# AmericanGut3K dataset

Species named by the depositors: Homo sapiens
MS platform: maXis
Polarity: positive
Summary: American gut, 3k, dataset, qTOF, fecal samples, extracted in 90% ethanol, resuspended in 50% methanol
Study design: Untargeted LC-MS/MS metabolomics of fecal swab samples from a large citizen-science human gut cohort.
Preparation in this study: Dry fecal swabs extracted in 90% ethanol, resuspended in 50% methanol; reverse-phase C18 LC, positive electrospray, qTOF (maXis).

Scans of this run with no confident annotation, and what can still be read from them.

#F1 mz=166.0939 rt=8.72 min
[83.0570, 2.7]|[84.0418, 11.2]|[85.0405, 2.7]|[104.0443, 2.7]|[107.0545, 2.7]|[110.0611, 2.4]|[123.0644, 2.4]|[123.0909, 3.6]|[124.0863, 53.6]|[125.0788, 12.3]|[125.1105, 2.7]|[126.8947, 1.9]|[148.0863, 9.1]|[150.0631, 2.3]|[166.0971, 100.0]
By mass alone: 124.0863 C6H10N3+, 85.0405 C3H5N2O+. No confident formula. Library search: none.

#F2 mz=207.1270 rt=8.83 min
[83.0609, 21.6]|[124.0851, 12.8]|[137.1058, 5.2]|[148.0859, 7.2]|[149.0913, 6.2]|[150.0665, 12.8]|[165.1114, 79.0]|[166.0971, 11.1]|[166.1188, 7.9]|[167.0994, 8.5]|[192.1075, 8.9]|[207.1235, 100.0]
No confident formula. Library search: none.

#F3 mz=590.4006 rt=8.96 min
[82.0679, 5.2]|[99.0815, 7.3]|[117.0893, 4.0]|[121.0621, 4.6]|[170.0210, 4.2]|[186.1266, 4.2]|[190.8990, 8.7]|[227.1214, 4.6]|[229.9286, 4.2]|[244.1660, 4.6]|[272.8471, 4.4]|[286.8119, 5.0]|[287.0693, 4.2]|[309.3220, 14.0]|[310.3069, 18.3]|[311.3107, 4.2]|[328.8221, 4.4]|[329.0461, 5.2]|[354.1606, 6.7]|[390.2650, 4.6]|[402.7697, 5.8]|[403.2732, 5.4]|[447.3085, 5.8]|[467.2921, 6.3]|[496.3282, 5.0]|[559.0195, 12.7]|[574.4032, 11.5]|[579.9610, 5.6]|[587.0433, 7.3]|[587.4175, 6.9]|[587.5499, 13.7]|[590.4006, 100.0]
Ion formula probably C32H57NNaO7+. This ion alone may not settle the call.

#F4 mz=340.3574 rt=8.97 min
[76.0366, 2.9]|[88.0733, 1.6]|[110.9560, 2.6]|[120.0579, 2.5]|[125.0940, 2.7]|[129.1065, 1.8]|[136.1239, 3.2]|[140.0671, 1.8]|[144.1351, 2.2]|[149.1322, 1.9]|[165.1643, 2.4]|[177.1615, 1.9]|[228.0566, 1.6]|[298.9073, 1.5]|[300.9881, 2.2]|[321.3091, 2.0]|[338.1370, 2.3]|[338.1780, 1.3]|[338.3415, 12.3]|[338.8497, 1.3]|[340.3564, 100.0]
Ion formula probably C22H46NO+.

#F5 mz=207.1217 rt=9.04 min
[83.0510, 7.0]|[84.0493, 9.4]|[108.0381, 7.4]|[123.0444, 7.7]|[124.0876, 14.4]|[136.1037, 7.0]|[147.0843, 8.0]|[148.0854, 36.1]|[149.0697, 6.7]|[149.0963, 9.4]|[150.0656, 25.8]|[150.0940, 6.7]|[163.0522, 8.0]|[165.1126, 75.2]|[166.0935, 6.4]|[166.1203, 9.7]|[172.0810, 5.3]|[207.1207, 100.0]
No confident formula. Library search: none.

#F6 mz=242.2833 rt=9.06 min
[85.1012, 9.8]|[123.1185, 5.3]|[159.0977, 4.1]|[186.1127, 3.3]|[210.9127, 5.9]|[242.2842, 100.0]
Composition C16H36N+; not identified further.

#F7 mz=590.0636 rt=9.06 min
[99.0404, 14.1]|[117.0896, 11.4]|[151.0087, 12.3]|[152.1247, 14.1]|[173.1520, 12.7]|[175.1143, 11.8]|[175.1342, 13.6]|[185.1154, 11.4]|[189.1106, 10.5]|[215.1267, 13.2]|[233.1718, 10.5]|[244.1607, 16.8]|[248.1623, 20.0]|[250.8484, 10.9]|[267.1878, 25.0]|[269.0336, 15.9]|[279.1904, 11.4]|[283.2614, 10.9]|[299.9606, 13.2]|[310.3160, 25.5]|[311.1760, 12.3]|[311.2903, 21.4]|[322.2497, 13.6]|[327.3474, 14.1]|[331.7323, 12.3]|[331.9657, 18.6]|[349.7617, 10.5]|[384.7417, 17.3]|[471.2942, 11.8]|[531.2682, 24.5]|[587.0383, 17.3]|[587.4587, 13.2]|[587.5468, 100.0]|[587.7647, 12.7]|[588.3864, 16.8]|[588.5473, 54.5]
Reads as inorganic or metal-containing ion. A better scan would help confirm this.

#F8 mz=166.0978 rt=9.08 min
[83.0587, 1.9]|[84.0483, 1.8]|[85.0398, 2.9]|[122.0693, 2.2]|[124.0859, 76.8] [C6H10N3+ loss of C2H2O]|[125.0843, 5.3]|[126.0934, 2.1]|[137.0403, 1.6]|[148.0887, 4.0]|[150.0654, 3.5] [C7H8N3O+ loss of CH4]|[166.0960, 100.0] [C8H12N3O+ precursor]
Likely formula C8H11N3O ([M+H]+, ion C8H12N3O+). A better scan would help confirm this.

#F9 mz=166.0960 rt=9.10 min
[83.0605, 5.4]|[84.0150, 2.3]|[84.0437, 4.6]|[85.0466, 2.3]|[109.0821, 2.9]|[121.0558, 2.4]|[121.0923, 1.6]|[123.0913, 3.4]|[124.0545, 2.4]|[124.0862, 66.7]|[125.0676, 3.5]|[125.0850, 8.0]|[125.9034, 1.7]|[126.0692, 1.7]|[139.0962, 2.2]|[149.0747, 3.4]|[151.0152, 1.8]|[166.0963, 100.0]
Losses from the precursor: C2H2O to 124.0862. By mass alone: 124.0862 C6H10N3+, 123.0913 C7H11N2+, 84.0437 C4H6NO+, 83.0605 C4H7N2+. No confident formula. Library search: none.

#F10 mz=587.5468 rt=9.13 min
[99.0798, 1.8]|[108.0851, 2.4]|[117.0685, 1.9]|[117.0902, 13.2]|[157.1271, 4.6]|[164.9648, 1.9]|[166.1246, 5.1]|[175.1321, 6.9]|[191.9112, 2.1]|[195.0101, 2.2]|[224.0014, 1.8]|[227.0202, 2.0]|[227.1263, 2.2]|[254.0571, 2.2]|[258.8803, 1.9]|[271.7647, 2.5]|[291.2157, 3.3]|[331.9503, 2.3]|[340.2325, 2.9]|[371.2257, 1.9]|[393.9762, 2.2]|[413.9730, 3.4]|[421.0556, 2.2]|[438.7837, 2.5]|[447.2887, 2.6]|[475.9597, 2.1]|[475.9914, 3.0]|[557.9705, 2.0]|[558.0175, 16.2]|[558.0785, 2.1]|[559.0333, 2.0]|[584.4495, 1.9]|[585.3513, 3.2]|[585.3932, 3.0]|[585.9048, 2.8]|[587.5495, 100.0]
Ion formula probably C36H72N2NaO2+. This ion alone may not settle the call.

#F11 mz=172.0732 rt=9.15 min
[101.0717, 9.0]|[112.0607, 5.4]|[130.0617, 100.0] [C7H9NNa+ loss of C2H2O]|[144.0483, 7.6]|[172.0712, 22.9] [C9H11NNaO+ precursor]
Likely formula C9H11NO ([M+Na]+, ion C9H11NNaO+).

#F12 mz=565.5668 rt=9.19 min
[281.2954, 12.5] [C18H37N2+]|[282.2790, 60.9] [C18H36NO+]|[283.2819, 12.8]|[299.3057, 14.5] [C18H39N2O+]|[300.3070, 3.2]|[309.3276, 11.8] [C20H41N2+]|[310.3098, 52.7] [C20H40NO+]|[311.3115, 11.7]|[327.3354, 11.2] [C20H43N2O+]|[328.3421, 2.8]|[565.5674, 100.0] [C36H73N2O2+ precursor]
Likely N-[2-(hexadecanoylamino)ethyl]octadecanamide, CCCCCCCCCCCCCCCCCC(=O)NCCNC(=O)CCCCCCCCCCCCCCC or a close isomer (C36H72N2O2, [M+H]+). Likely class: Fatty Acyls.
Chance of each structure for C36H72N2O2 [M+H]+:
0.73 N-[2-(hexadecanoylamino)ethyl]octadecanamide, CCCCCCCCCCCCCCCCCC(=O)NCCNC(=O)CCCCCCCCCCCCCCC
0.27 none of these

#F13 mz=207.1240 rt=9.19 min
[80.9490, 5.0]|[83.0594, 15.4] [C4H7N2+ loss of C6H8N2O]|[84.0424, 7.0]|[124.0830, 8.4]|[125.0688, 10.6]|[126.0713, 4.6]|[135.1006, 5.6]|[148.0878, 31.3]|[150.0658, 17.2] [C7H8N3O+ loss of C3H7N]|[160.0766, 5.8]|[165.1131, 74.8] [C8H13N4+ loss of C2H2O]|[165.8260, 8.8]|[166.0954, 7.2]|[167.1032, 5.2]|[195.9981, 5.0]|[207.1222, 100.0] [C10H15N4O+ precursor]
Likely formula C10H14N4O ([M+H]+, ion C10H15N4O+). A better scan would help confirm this.

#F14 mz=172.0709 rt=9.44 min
[85.0374, 3.5]|[111.0550, 3.4]|[112.0493, 2.5]|[130.0603, 100.0] [C4H8N3O2+ loss of C2H2O]|[130.0872, 4.2]|[130.1528, 4.1]|[131.0716, 5.0]|[172.0701, 29.8] [C6H10N3O3+ precursor]
Likely formula C6H9N3O3 ([M+H]+, ion C6H10N3O3+). A better scan would help confirm this.

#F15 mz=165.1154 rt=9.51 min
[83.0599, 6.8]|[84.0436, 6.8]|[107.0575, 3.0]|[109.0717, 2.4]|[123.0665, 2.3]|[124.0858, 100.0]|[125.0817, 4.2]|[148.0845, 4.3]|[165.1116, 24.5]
No confident formula. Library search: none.

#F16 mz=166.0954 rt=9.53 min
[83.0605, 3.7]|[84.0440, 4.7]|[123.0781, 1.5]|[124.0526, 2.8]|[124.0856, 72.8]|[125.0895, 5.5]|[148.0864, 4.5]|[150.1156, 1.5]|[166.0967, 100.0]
Losses from the precursor: C2H2O to 124.0856. By mass alone: 84.0440 C4H6NO+, 83.0605 C4H7N2+. No confident formula. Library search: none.
